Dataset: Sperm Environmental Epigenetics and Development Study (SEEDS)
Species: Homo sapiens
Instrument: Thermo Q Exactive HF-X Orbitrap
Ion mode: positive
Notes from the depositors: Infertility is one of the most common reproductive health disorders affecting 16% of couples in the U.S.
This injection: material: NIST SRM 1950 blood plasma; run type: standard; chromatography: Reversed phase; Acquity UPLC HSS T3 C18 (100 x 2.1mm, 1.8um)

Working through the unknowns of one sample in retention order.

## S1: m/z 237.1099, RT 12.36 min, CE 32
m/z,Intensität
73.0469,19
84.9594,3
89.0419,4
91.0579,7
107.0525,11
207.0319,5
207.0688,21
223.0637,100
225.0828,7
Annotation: Reads as siloxane background ion. (p = 0.95) The spectrum may be mixed.

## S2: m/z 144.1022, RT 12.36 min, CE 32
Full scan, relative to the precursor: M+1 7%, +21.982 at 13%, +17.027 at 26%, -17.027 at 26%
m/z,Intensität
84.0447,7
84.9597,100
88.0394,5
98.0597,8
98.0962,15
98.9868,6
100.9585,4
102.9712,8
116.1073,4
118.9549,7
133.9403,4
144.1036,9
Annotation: Ion formula C7H14NO2+; adduct and structure open. Much of the strong signal is not assigned to this ion.

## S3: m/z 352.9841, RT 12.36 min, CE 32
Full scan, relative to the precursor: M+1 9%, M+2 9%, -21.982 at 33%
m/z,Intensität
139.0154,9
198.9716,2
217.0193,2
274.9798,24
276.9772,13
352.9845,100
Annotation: Reads as inorganic or metal-containing ion. (p = 0.80)

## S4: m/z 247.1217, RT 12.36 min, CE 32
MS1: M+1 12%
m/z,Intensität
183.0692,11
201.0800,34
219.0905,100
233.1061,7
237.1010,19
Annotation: Precursor loses C2H4 to 219.0905, C2H6O to 201.0800.

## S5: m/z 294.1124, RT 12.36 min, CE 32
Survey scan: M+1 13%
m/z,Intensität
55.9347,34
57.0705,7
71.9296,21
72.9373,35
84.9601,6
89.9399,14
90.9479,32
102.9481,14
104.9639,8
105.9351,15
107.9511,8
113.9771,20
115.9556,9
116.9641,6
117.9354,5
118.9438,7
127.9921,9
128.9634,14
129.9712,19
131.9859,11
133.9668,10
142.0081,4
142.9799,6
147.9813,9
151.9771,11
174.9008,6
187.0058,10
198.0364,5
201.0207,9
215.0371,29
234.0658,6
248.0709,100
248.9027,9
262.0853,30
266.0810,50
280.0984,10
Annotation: Likely iron adduct ion: FeC11H26O5+. (p = 0.83)

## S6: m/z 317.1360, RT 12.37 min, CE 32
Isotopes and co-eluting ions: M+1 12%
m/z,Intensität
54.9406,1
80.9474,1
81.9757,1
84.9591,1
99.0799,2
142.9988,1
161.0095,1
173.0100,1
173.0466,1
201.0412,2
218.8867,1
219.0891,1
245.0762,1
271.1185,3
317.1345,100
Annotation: Ion formula probably C16H22NaO5+. A better scan would help confirm this.

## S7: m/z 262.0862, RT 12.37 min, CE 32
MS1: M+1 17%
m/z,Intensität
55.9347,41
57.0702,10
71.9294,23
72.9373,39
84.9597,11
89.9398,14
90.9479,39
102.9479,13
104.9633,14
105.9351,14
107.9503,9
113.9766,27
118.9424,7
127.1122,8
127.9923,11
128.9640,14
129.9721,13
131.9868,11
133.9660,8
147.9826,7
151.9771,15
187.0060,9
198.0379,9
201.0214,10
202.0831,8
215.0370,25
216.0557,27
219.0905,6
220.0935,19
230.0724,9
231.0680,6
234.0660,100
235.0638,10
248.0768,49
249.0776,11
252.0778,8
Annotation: Likely iron adduct ion: FeC10H22O4+. (p = 0.88)

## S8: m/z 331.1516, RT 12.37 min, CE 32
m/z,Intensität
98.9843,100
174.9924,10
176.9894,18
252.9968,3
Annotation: Tentative formulas, best first: C12H28O8P+, score 0.58. If right, neutral C12H27O8P, [M+H]+. The spectrum may be mixed.

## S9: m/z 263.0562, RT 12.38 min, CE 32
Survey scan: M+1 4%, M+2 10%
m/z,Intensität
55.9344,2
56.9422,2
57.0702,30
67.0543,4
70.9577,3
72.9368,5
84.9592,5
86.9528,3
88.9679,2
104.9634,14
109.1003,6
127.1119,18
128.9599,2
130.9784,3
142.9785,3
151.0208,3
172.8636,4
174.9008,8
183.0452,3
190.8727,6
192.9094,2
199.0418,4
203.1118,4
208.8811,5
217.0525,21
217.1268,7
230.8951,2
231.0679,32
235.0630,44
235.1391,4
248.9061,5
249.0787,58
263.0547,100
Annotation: Reads as inorganic or metal-containing ion. A better scan would help confirm this. (p = 0.78)

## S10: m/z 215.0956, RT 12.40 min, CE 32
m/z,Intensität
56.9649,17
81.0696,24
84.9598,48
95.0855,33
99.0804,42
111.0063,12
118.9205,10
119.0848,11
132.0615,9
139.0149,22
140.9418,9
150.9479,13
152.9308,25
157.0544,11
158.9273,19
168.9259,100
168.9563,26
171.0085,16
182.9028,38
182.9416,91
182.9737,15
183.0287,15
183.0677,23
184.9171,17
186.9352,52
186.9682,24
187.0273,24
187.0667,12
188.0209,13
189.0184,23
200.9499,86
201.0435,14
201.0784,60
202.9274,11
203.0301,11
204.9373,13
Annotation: Fragments with one fitting formula: 99.0804 C6H11O+, 95.0855 C7H11+, 81.0696 C6H9+. The spectrum may be mixed.

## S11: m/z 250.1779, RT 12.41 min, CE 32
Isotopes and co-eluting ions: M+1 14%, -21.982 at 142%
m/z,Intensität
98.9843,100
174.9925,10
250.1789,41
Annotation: Ion formula C13H25NNaO2+; adduct and structure open. Another ion of the same compound would help confirm this.

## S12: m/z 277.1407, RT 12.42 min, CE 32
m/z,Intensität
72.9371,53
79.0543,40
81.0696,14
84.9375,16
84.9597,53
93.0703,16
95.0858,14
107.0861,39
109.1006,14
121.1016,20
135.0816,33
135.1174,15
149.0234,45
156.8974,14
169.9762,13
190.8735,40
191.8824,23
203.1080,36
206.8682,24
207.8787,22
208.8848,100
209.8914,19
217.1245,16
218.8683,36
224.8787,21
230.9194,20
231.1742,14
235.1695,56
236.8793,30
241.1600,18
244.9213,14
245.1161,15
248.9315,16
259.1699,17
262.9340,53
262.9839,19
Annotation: Ion formula probably C14H22NaO4+. A better scan would help confirm this. The spectrum may be mixed.

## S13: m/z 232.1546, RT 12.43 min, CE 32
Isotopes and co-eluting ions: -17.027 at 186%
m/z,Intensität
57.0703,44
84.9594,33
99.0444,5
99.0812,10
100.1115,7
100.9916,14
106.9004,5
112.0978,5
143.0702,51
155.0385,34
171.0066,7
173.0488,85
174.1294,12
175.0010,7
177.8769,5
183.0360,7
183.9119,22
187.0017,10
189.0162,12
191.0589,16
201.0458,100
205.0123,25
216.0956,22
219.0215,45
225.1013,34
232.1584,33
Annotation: Fragments with one fitting formula: 143.0702 C7H11O3+, 99.0444 C5H7O2+, 57.0703 C4H9+.

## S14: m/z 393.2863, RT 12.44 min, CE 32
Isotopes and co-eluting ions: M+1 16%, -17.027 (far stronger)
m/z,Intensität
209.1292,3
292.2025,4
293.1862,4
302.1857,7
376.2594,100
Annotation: [M+NH4]+ of C21H33N3O3; best candidate, uncertain: CC(C)(C)C(=O)Nc1cc(NC(=O)C(C)(C)C)cc(NC(=O)C(C)(C)C)c1. (p = 0.65).
Chance of each structure for C21H33N3O3 [M+NH4]+: CC(C)(C)C(=O)Nc1cc(NC(=O)C(C)(C)C)cc(NC(=O)C(C)(C)C)c1: 0.65; N-[3,5-bis(2-methylbutanoylamino)phenyl]-2-methylbutanamide, CCC(C)C(=O)Nc1cc(NC(=O)C(C)CC)cc(NC(=O)C(C)CC)c1: 0.05; something else: 0.30
Peak assignments: m/z 376.2594 C21H34N3O3+ loss of NH3

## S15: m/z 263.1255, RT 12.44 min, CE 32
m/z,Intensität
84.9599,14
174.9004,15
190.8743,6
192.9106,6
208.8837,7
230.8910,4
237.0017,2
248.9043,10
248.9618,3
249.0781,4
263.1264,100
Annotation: Reads as inorganic or metal-containing ion. (p = 0.80) The spectrum may be mixed.

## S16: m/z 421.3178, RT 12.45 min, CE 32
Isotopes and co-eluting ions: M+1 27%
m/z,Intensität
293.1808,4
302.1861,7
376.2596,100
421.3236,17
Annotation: Precursor loses C2H7N to 376.2596. Tentative formulas, best first: C23H41N4O3+, score 0.59. If right, neutral C23H40N4O3, [M+H]+.
